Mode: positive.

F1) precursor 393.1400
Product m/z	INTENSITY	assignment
57.034	10	C3H5O+
69.034	14	C4H5O+
93.070	11	C7H9+
99.044	14	C5H7O2+
120.081	11	C8H10N+
135.081	22	C9H11O+
149.023	9	C8H5O3+
153.091	12	C9H13O2+
163.076	28	C10H11O2+
181.086	35	C10H13O3+
181.122	17	C11H17O2+
199.097	22	C10H15O4+
259.083	99
393.142	100	C17H21N4O7+ (precursor)
Result: Ion C17H21N4O7+, likely [M+H]+ of C17H20N4O7; structure open. Likely class: Pteridines and derivatives. Estimated probability 0.78. RT = 2.3 min.
Possible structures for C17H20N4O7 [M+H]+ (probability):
- Cc1cc2nc3c(=O)[nH]c(=O)nc-3n(CC(O)C(O)C(O)CO)c2cc1CO, p=0.06
- Riboflavol, Cc1cc2nc3c(=O)n(O)c(=O)nc-3n(CC(O)C(O)C(O)CO)c2cc1C, p=0.05
- Cc1cc2c(nc3c(=O)[nH]c(=O)nc-3n2CC(O)C(O)C(O)CO)c(O)c1C (in silico), p=0.03
- none of these, p=0.86

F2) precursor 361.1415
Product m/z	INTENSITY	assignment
70.066	15	C4H8N+
86.097	30	C5H12N+
107.086	16	C8H11+
121.101	15	C9H13+
149.096	14	C10H13O+
167.107	22	C10H15O2+
201.124	47
227.118	16	C14H15N2O+
255.113	40	C15H15N2O2+
273.123	100	C15H17N2O3+ (C3H4O3 lost)
283.108	40	C16H15N2O3+ (C2H6O3 lost)
301.118	50	C16H17N2O4+ (C2H4O2 lost)
333.145	20	C17H21N2O5+ (CO lost)
361.140	39	C18H21N2O6+ (precursor)
Result: Best ion formula, uncertain: C18H21N2O6+. A better scan would help confirm this. Estimated probability 0.66. RT = 2.4 min

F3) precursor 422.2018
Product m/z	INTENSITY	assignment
95.086	18	C7H11+
99.044	13	C5H7O2+
119.086	16	C9H11+
133.101	61	C10H13+
147.117	37	C11H15+
151.112	17	C10H15O+
165.128	15	C11H17O+
169.122	17	C10H17O2+
170.060	52	C11H8NO+
171.064	13
175.112	44	C12H15O+
193.123	100	C12H17O2+
211.133	71	C12H19O3+
229.144	34	C12H21O4+
Result: Best ion formula, uncertain: C18H32NO10+. Estimated probability 0.59. RT = 2.5 min

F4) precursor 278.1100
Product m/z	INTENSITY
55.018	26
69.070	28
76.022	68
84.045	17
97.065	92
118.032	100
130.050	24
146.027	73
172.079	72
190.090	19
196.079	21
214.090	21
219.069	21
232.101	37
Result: Small ions: 130.050 C5H8NO3+, 97.065 C6H9O+, 84.045 C4H6NO+, 69.070 C5H9+, 55.018 C3H3O+. No formula scored well. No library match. RT = 2.5 min

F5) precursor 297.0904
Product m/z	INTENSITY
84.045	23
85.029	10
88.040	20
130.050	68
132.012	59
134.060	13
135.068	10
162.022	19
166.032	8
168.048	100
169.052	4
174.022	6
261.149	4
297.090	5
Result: Neutral losses: C5H7NO3 to 168.048. Ranked ion formulas (unconfirmed): C13H17N2O4S+, score 0.67. Top candidate: [M+H]+ of C13H16N2O4S. Under C13H17N2O4S+: main product ions: 174.022 C6H8NO3S+, 168.048 C8H10NOS+, 166.032 C8H8NOS+, 162.022 C5H8NO3S+, 134.060 C8H8NO+, 132.012 C4H6NO2S+, 130.050 C5H8NO3+, 88.040 C3H6NO2+, 85.029 C4H5O2+, 84.045 C4H6NO+. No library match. RT = 2.5 min

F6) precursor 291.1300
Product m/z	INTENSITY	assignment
81.070	3	C6H9+
85.029	3	C4H5O2+
95.086	3	C7H11+
107.086	3	C8H11+
122.027	7
135.081	2	C9H11O+
149.096	3	C10H13O+
151.048	10	C5H8N2NaO2+
152.032	12	C5H7NNaO3+
164.038	3
169.059	13	C5H10N2NaO3+
218.126	3
274.105	13	C13H17NNaO4+ (NH3 lost)
291.132	100	C13H20N2NaO4+ (precursor)
Result: Ion C13H20N2NaO4+, likely [M+Na]+ of C13H20N2O4; structure open. Estimated probability 0.83. RT = 2.4 min

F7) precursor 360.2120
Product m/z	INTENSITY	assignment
85.029	4
86.097	78	C5H12N+
131.086	4
132.102	8	C6H14NO2+
141.018	11	C6H5O4+
149.096	17	C10H13O+
155.118	7	C8H15N2O+
183.114	6
184.097	5	C9H14NO3+
201.124	100	C9H17N2O3+
202.127	4
229.119	18	C10H17N2O4+
Result: [M+H]+ of C16H29N3O6; a weak lead is Asp-Ile-Ile, CCC(C)C(NC(=O)C(NC(=O)C(N)CC(=O)O)C(C)CC)C(=O)O or something close to it. Estimated probability 0.51. RT = 2.4 min

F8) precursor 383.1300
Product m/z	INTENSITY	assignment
97.101	11	C7H13+
114.066	22
125.096	9	C8H13O+
143.107	18	C8H15O2+
171.102	12	C9H15O3+
183.150	12
189.112	30	C9H17O4+
190.116	5
197.081	11	C10H13O4+
199.021	3
207.100	100	C10H16NaO3+
208.103	6
267.122	10	C14H19O5+
383.130	7	C16H24NaO9+ (precursor)
Result: Ion C16H24NaO9+, likely [M+Na]+ of C16H24O9; structure open. Estimated probability 0.74. RT = 2.4 min

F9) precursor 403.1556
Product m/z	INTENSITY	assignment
85.029	6	C4H5O2+
131.086	7	C10H11+
133.101	6	C10H13+
145.102	7	C11H13+
149.096	21	C10H13O+
163.112	6	C11H15O+
173.096	9	C12H13O+
191.107	20	C12H15O2+
191.143	10	C13H19O+
209.118	18	C12H17O3+
209.154	10	C13H21O2+
226.144	8
227.126	100	C10H20NaO4+
403.157	14	C16H28NaO10+ (precursor)
Result: Best ion formula, uncertain: C16H28NaO10+. Estimated probability 0.56. RT = 2.5 min

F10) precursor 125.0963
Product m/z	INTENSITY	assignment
55.018	13	C3H3O+ (C5H10 lost)
55.055	49	C4H7+ (C4H6O lost)
69.070	21	C5H9+ (C3H4O lost)
79.018	16
79.055	48	C6H7+ (C2H6O lost)
81.015	19
81.070	40	C6H9+ (C2H4O lost)
83.049	16	C5H7O+ (C3H6 lost)
84.960	96
90.020	16
97.065	13	C6H9O+ (C2H4 lost)
97.101	15	C7H13+ (CO lost)
102.970	23
125.096	100	C8H13O+ (precursor)
Result: Composition C8H13O+; not identified further. Estimated probability 1.00. RT = 2.3 min

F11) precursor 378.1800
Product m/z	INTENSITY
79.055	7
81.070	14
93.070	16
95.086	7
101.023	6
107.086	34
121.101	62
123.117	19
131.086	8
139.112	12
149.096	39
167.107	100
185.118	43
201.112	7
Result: Small ions: 149.096 C10H13O+, 139.112 C9H15O+, 131.086 C10H11+, 123.117 C9H15+, 121.101 C9H13+, 107.086 C8H11+, 101.023 C4H5O3+, 95.086 C7H11+, 93.070 C7H9+, 81.070 C6H9+, 79.055 C6H7+. No formula scored well. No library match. RT = 2.4 min

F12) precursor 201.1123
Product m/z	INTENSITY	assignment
57.034	14	C3H5O+
67.055	10	C5H7+
91.054	15	C7H7+
93.070	18	C7H9+
95.086	41	C7H11+
100.076	55
101.024	9	C4H5O3+
109.101	31	C8H13+ (C2H4O4 lost)
119.086	86	C9H11+ (CH6O4 lost)
137.096	100	C9H13O+ (CH2O2 + H2O lost)
147.081	15	C10H11O+ (3 H2O lost)
155.107	22	C9H15O2+ (CH2O2 lost)
165.091	28	C10H13O2+ (2 H2O lost)
201.112	19	C10H17O4+ (precursor)
Result: Ion C10H17O4+, likely [M+H]+ of C10H16O4; structure open. Estimated probability 0.75. RT = 2.3 min

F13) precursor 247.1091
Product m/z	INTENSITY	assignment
84.045	52	C4H6NO+
90.055	10	C3H8NO2+
91.054	100	C7H7+
129.066	73	C5H9N2O2+
130.065	71	C9H8N+
136.076	44	C8H10NO+
146.060	15	C9H8NO+
151.076	11	C9H11O2+ (C4H4N2O lost)
159.092	58	C10H11N2+ (C3H4O3 lost)
187.087	9	C11H11N2O+ (C2H4O2 lost)
188.071	60	C11H10NO2+ (C2H5NO lost)
201.103	40	C12H13N2O+ (CH2O2 lost)
205.098	10	C11H13N2O2+ (C2H2O lost)
228.160	11
Result: [M+H]+ of C13H14N2O3; a weak lead is N-Acetyltryptophan, CC(=O)NC(Cc1c[nH]c2ccccc12)C(=O)O or something close to it. Estimated probability 0.59. RT = 2.5 min

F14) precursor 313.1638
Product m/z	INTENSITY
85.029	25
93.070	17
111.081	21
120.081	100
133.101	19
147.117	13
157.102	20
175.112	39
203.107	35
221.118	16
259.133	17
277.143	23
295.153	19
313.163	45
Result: Neutral losses: H2O to 295.153, 2 H2O to 277.143, 3 H2O to 259.133, C6H12O6 to 133.101. Small ions: 157.102 C12H13+, 147.117 C11H15+, 133.101 C10H13+, 120.081 C8H10N+, 93.070 C7H9+, 85.029 C4H5O2+. No formula scored well. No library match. RT = 2.4 min

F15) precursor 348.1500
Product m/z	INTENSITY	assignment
74.006	21	C2H4NS+
85.029	77	C4H5O2+
93.070	18	C7H9+
95.086	25	C7H11+
107.086	52	C8H11+
109.101	39	C8H13+
120.012	21	C3H6NO2S+
122.027	58	C3H8NO2S+
123.117	22	C9H15+
130.050	76	C5H8NO3+
149.096	33	C10H13O+
151.112	20	C10H15O+
162.022	100	C5H8NO3S+
164.038	29	C5H10NO3S+
Result: Ion C15H26NO6S+, likely [M+H]+ of C15H25NO6S; structure open. A better scan would help confirm this. Estimated probability 0.73. RT = 2.5 min

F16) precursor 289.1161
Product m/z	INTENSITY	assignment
84.081	10	C5H10N+
129.055	3	C6H9O3+
171.117	4
175.112	4	C12H15O+
189.128	4
193.123	7	C12H17O2+ (CHN2NaO2 lost)
201.100	18	C10H14N2NaO+ (C3H4O3 lost)
202.084	5	C10H13NNaO2+ (C3H5NO2 lost)
217.123	9
226.181	4
235.133	9
247.106	4	C11H16N2NaO3+ (C2H2O lost)
253.143	5
289.116	100	C13H18N2NaO4+ (precursor)
Result: Best ion formula, uncertain: C13H18N2NaO4+. Another ion of the same compound would help confirm this. Estimated probability 0.88. RT = 2.5 min

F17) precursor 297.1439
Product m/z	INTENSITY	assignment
81.034	33	C5H5O+
85.029	15	C4H5O2+
134.097	100	C9H12N+
163.087	20	C9H11N2O+
175.087	56	C10H11N2O+
192.102	93	C11H14NO2+
197.129	30	C10H17N2O2+
239.139	51	C12H19N2O3+ (C2H2O2 lost)
243.138	27
251.140	17	C13H19N2O3+ (CH2O2 lost)
255.134	18	C12H19N2O4+ (C2H2O lost)
261.148	17
279.134	24	C14H19N2O4+ (H2O lost)
297.144	40	C14H21N2O5+ (precursor)
Result: Best ion formula, uncertain: C14H21N2O5+. Likely class: Carboxylic acids and derivatives. Estimated probability 0.53. RT = 2.4 min

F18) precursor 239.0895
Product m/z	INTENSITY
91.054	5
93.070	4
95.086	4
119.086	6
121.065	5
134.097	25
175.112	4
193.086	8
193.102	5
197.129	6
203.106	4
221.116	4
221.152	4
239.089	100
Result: Small ions: 134.097 C9H12N+, 95.086 C7H11+, 93.070 C7H9+. Ranked ion formulas (unconfirmed): C6H16N4O4P+, score 0.13. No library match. RT = 2.3 min

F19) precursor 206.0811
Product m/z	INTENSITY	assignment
81.070	67	C6H9+
95.086	70
118.065	85	C8H8N+ from *c1c[nH]c2ccccc12
123.081	45	C8H11O+ (C3HNO2 lost)
130.065	65	C9H8N+ indolylmethyl (quinolinium)
131.049	34	C9H7O+ (C2H5NO2 lost)
141.128	27
146.060	68	C9H8NO+ (C2H4O2 lost)
147.081	78	C10H11O+ (CHNO2 lost)
160.076	96	C10H10NO+ (CH2O2 lost)
161.096	24
170.060	38	C11H8NO+ (2 H2O lost)
188.071	100	C11H10NO2+ (H2O lost)
206.081	52	C11H12NO3+ (precursor)
Result: [M+H]+ of C11H11NO3, probably Indolelactic acid, O=C(O)C(O)Cc1c[nH]c2ccccc12. Estimated probability 0.79. RT = 2.5 min.
Possible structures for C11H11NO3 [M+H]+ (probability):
- Indolelactic acid, O=C(O)C(O)Cc1c[nH]c2ccccc12, p=0.79
- none of these, p=0.21

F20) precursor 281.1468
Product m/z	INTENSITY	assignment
87.044	9	C4H7O2+
105.070	5	C8H9+
115.039	6	C5H7O3+
120.081	29	C8H10N+
121.084	6
151.048	13	C5H8N2NaO2+
152.032	14	C5H7NNaO3+
166.087	10	C9H12NO2+
169.059	21	C5H10N2NaO3+
216.103	22
217.106	6
245.154	7
264.121	12	C12H19NNaO4+ (NH3 lost)
281.147	100	C12H22N2NaO4+ (precursor)
Result: Likely Gln-C7:0, CCCCCCC(=O)NC(CCC(N)=O)C(=O)O or a close isomer (C12H22N2O4, [M+Na]+). Likely class: Carboxylic acids and derivatives. Estimated probability 0.76. RT = 2.5 min

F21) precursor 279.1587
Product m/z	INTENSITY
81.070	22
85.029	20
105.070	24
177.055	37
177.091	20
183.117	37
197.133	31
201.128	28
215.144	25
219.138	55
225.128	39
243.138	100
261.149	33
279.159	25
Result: Neutral losses: H2O to 261.149, 2 H2O to 243.138, 3 H2O to 225.128, C2H4O2 to 219.138. Small ions: 105.070 C8H9+, 85.029 C4H5O2+, 81.070 C6H9+. No formula scored well. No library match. RT = 2.4 min

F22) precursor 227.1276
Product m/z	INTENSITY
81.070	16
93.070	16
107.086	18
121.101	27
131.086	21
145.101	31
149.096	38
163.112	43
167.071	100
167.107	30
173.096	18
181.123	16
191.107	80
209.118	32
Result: Neutral losses: H2O to 209.118, 2 H2O to 191.107, C2H4O2 to 167.107, CH2O2 + H2O to 163.112. Small ions: 163.112 C11H15O+, 149.096 C10H13O+, 121.101 C9H13+, 107.086 C8H11+, 93.070 C7H9+, 81.070 C6H9+. No formula scored well. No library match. RT = 2.3 min

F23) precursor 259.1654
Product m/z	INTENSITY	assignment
83.061	13	C4H7N2+
84.045	20	C4H6NO+
95.086	25	C7H11+
101.071	8	C4H9N2O+
113.096	3
129.066	39	C5H9N2O2+
130.050	100	C5H8NO3+
130.123	13	C7H16NO+
147.077	41	C5H11N2O3+
259.165	4	C12H23N2O4+ (precursor)
Result: [M+H]+ of C12H22N2O4; a weak lead is 4-methylhexanoylglutamine, CCC(C)CCC(=O)NC(CCC(N)=O)C(=O)O or something close to it. Likely class: Carboxylic acids and derivatives. Estimated probability 0.53. RT = 2.5 min.
Possible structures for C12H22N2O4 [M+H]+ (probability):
- Gln-C7:0, CCCCCCC(=O)NC(CCC(N)=O)C(=O)O, p=0.30
- 4-methylhexanoylglutamine, CCC(C)CCC(=O)NC(CCC(N)=O)C(=O)O, p=0.14
- CC(C)CCCC(=O)NC(CCC(N)=O)C(=O)O (in silico), p=0.04
- none of these, p=0.52

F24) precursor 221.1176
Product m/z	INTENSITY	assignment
81.070	44	C6H9+
91.054	41	C7H7+
105.034	100	C7H5O+
105.070	42	C8H9+
119.086	52	C9H11+
133.101	43	C10H13+ (C3H4O3 lost)
134.097	33
147.117	57	C11H15+ (C2H2O3 lost)
157.102	47	C12H13+ (CH2O2 + H2O lost)
161.096	32	C11H13O+ (C2H4O2 lost)
161.133	66
175.112	69	C12H15O+ (CH2O2 lost)
203.107	35	C13H15O2+ (H2O lost)
221.118	77	C13H17O3+ (precursor)
Result: A weak lead: FA 13:4;O2, C13H18O4, [M+H-H2O]+. A better scan would help confirm this. Estimated probability 0.53. RT = 2.5 min

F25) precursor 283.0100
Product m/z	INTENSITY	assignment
109.065	11	C7H9O+
117.057	13	C8H7N+•
121.101	5
130.050	8
136.076	7	C8H10NO+
137.060	19	C8H9O2+
143.073	16	C10H9N+•
158.084	4
223.971	89	C9H7BrNO+ (C2H5NO lost)
229.123	4
237.003	7	C10H10BrN2+ (CH2O2 lost)
247.133	5
265.981	100	C11H9BrNO2+ (NH3 lost)
266.985	5
Result: Best ion formula, uncertain: C11H12BrN2O2+. Estimated probability 0.80. RT = 2.4 min

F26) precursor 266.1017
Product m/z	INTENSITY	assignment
84.045	11	C4H6NO+
91.054	9	C7H7+ benzyl/tropylium
101.023	17	C4H5O3+ from *C(=O)CCC(=O)O
120.081	100	C8H10N+ phenylalanine immonium
129.066	7
130.050	54	C5H8NO3+
131.053	4
136.076	7	C8H10NO+
147.077	6
166.087	19	C9H12NO2+ from *NC(Cc1ccccc1)C(=O)O
202.086	29	C12H12NO2+ (CH2O2 + H2O lost)
220.097	9	C12H14NO3+ (CH2O2 lost)
230.082	4	C13H12NO3+ (2 H2O lost)
248.092	8	C13H14NO4+ (H2O lost)
Result: [M+H]+ of C13H15NO5, probably N-succinyl-phenylalanine, O=C(O)CCC(=O)NC(Cc1ccccc1)C(=O)O. Likely class: Carboxylic acids and derivatives. Estimated probability 0.71. RT = 2.3 min.
Possible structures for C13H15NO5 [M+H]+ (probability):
- N-succinyl-phenylalanine, O=C(O)CCC(=O)NC(Cc1ccccc1)C(=O)O, p=0.71
- none of these, p=0.29

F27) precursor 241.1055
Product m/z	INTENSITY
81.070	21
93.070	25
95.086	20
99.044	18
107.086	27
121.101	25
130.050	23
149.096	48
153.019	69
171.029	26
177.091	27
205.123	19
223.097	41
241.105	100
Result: Small ions: 149.096 C10H13O+, 121.101 C9H13+, 107.086 C8H11+, 99.044 C5H7O2+, 95.086 C7H11+, 93.070 C7H9+, 81.070 C6H9+. No formula scored well. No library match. RT = 2.3 min

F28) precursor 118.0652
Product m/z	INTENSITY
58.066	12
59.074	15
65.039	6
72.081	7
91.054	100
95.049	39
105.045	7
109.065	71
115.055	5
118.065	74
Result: Composition C8H8N+; not identified further. RT = 2.3 min

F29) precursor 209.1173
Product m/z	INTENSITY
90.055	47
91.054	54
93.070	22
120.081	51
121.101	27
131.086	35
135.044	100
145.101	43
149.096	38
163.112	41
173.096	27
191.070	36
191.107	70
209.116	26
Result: Neutral losses: H2O to 191.107, CH2O2 to 163.112, C2H4O2 to 149.096, CH2O2 + H2O to 145.101. Small ions: 163.112 C11H15O+, 149.096 C10H13O+, 145.101 C11H13+, 131.086 C10H11+, 121.101 C9H13+, 93.070 C7H9+, 91.054 C7H7+. No formula scored well. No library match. RT = 2.3 min

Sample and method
Organism: Homo sapiens
MS platform: Q Exactive
Study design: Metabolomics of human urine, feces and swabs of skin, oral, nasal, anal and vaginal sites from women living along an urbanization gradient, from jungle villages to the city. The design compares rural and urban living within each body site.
Material: urine
Clinical group: healthy
Extract: methanol
Method: C18 positive ESI, Q Exactive
Project: Amerindians UrbanizationGradient
